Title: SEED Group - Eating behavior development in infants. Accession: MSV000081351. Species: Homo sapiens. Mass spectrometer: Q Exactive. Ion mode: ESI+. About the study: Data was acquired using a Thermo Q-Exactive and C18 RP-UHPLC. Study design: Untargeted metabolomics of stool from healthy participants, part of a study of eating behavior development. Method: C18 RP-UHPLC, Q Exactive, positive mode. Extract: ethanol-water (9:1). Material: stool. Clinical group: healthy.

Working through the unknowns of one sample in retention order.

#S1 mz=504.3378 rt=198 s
73.0286 31
73.0650 355 C4H9O+
87.0441 104 C4H7O2+
89.0597 999 C4H9O2+
90.0629 32
103.0391 28
117.0910 428 C6H13O2+
131.0703 31
133.0858 532
134.0895 34
161.1171 115 C8H17O3+
177.1120 128 C8H17O4+
447.3481 30
487.3120 33
Call: [M+NH4]+ of C22H46O11; best candidate, uncertain: CCOCCOCCOCCOCCOCCOCCOCCOCCOCCOCCO. Confidence 0.61.
Ranked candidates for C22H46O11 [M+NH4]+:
- 0.61 CCOCCOCCOCCOCCOCCOCCOCCOCCOCCOCCO
- 0.39 other

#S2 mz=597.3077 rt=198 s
73.0288 63 C3H5O2+
73.0653 51 C4H9O+
87.0441 548 C4H7O2+
89.0597 985 C4H9O2+
113.0600 63 C6H9O2+
131.0706 60 C6H11O3+
133.0858 383
196.0856 70
206.0570 48
228.0718 108
272.0974 119
294.1106 45
316.1212 102
597.3068 999 precursor
Call: Ion C25H50NaO14+, likely [M+Na]+ of C25H50O14; structure open. Class: Carboxylic acids and derivatives. This ion alone may not settle the call. Confidence 0.83.

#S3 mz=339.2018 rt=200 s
59.0496 118 C3H7O+
87.0441 919 C4H7O2+
89.0597 564 C4H9O2+
103.0754 68 C5H11O2+
126.0915 54
131.0702 219 C6H11O3+
133.0859 202
136.0757 108
164.0706 999
165.0743 46
175.0966 61 C8H15O4+ (C7H16O4 lost)
177.1127 45 C8H17O4+ (C7H14O4 lost)
182.0811 670
321.0792 103
Call: Ion C15H31O8+, likely [M+H]+ of C15H30O8; structure open. A better scan would help confirm this. Confidence 0.86.
Ranked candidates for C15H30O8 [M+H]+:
- 0.29 COCCOCCOCCOCCOCCOCCC(=O)OC
- 0.71 other
